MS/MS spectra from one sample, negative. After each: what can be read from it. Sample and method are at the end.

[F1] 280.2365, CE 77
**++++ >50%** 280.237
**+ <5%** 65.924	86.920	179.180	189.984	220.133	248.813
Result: Tentative composition C18H31O2-. What was isolated is the M+1 isotope of that ion. RT 0.8 min.

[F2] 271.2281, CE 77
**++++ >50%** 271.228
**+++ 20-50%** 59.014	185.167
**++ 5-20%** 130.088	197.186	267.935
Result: Tentatively 3-Hydroxyhexadecanoic acid, CCCCCCCCCCCCCC(O)CC(=O)O or a related isomer (C16H32O3, [M-H]-). RT 0.9 min.

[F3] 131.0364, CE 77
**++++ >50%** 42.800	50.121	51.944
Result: Tentative composition C6H3N4-. This ion alone may not settle the call. Some main peaks are unassigned, so the spectrum may be mixed. The spectrum may be mixed. RT 3.8 min.

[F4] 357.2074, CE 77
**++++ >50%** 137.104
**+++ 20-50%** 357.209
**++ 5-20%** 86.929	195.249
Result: Tentative composition C22H29O4-. Some main peaks are unassigned, so the spectrum may be mixed. RT 5.2 min.

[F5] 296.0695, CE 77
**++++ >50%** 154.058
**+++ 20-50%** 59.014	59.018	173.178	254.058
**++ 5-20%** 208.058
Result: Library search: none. No formula scored well. Mass differences fit C2H2O to 254.058. RT 6.3 min.

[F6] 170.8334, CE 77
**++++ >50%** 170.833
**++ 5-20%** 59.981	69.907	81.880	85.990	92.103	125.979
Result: Likely inorganic or metal-containing ion. Estimated probability 0.65. RT 8.7 min.

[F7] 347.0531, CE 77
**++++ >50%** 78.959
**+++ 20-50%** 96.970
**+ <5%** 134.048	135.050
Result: Likely inorganic or metal-containing ion. Estimated probability 0.80. The spectrum may be mixed. RT 11.2 min.

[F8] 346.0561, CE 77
**++++ >50%** 78.959 [O3P-]
**+++ 20-50%** 96.970 [H2O4P-]
**++ 5-20%** 50.608	52.838	61.106	75.619	94.776	95.154	108.815	108.986
Result: Tentatively adenosine 5'-monophosphate, Nc1ncnc2c1ncn2C1OC(COP(=O)(O)O)C(O)C1O or a related isomer (C10H14N5O7P, [M-H]-). Estimated probability 0.52. RT 12.0 min.
Ranked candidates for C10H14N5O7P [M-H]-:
  2'-Deoxyguanosine 5'-monophosphate, Nc1nc(O)c2ncn(C3CC(O)C(COP(=O)(O)O)O3)c2n1, p=0.30
  adenosine 5'-monophosphate, Nc1ncnc2c1ncn2C1OC(COP(=O)(O)O)C(O)C1O, p=0.19
  Zidovudine monophosphate, Cc1cn(C2CC(N=[N+]=[N-])C(COP(=O)(O)O)O2)c(=O)nc1O, p=0.09
  other, p=0.42

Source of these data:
Organism: Escherichia coli
Instrument: Thermo Orbitrap Exploris 240
Preparation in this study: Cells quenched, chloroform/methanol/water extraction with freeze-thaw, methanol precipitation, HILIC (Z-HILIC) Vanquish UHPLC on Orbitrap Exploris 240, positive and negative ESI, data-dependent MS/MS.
Run details: strain: clinical isolate; time: 0 h; dose: 4x MIC; material: bacterial cell pellet
Study: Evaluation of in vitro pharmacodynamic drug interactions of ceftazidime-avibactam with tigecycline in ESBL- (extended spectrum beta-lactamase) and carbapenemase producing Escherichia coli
